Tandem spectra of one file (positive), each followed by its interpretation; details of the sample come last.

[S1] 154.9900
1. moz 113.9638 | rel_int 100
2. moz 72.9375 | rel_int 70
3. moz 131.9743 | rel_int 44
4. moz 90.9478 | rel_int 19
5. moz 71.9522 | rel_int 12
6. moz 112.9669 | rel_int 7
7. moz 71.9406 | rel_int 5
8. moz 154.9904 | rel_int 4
Likely inorganic or metal-containing ion. RT 7.1 min.

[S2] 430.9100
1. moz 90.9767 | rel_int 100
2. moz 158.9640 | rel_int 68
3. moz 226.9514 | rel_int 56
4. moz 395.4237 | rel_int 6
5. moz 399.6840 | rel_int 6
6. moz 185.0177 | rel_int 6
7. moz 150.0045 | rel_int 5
Likely inorganic or metal-containing ion. RT 7.1 min.

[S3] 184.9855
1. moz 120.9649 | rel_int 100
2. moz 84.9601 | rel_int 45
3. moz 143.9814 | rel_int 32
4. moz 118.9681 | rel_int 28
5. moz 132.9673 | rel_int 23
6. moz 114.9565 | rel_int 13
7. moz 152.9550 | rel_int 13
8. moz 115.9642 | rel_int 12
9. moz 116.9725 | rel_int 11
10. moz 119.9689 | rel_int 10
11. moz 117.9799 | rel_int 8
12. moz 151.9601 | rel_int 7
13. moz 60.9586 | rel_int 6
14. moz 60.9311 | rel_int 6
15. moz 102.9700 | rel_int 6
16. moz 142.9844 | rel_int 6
Likely inorganic or metal-containing ion. RT 7.1 min.

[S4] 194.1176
1. moz 194.1177 | rel_int 100 | ion C11H16NO2+ (precursor)
2. moz 135.0441 | rel_int 61 | ion C8H7O2+ (C3H9N lost)
3. moz 58.0657 | rel_int 18 | ion C3H8N+
4. moz 71.9522 | rel_int 10
5. moz 112.9669 | rel_int 5
6. moz 148.9773 | rel_int 4
7. moz 111.9684 | rel_int 4
8. moz 107.0489 | rel_int 4 | ion C7H7O+ (C4H9NO lost)
9. moz 130.9890 | rel_int 3
10. moz 112.9788 | rel_int 3
C11H16NO2+; most likely C11H16NO2 as [M]+. No structure assigned. RT 7.2 min.
Chance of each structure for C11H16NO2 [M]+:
  (4-carboxyphenyl)methyl-trimethylazanium, C[N+](C)(C)Cc1ccc(C(=O)O)cc1: 48%
  (3-carboxyphenyl)methyl-trimethylazanium, C[N+](C)(C)Cc1cccc(C(=O)O)c1: 3%
  not listed: 49%

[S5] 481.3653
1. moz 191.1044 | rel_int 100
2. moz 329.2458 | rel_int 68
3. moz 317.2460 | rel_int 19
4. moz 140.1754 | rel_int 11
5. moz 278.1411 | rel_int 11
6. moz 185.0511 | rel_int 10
Ranked ion formulas (unconfirmed): C30H50NaO3+ (score 0.13, explains 70%). RT 7.2 min.

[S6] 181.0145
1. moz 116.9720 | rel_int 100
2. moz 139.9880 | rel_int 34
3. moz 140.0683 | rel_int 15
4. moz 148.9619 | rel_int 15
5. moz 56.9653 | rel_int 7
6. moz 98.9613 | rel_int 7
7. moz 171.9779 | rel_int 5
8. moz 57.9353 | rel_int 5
Likely inorganic or metal-containing ion. RT 7.3 min.

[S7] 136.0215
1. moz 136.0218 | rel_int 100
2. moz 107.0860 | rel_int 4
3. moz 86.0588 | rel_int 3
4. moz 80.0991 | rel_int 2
Best ion formula, uncertain: C7H6NS+. RT 7.4 min.

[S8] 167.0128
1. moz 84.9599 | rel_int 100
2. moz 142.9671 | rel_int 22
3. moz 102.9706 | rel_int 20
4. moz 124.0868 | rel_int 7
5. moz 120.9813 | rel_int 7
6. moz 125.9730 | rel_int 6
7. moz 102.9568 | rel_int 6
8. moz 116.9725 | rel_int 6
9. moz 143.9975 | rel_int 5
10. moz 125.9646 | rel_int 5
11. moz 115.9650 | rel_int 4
Likely inorganic or metal-containing ion. RT 7.5 min.

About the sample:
Sample origin: Rattus norvegicus
Acquired on: Q Exactive
Preparation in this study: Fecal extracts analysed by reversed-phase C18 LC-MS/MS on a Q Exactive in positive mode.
Treatment: prebiotic diet
Material: feces
Project: ONR Primary - Rat - fecal
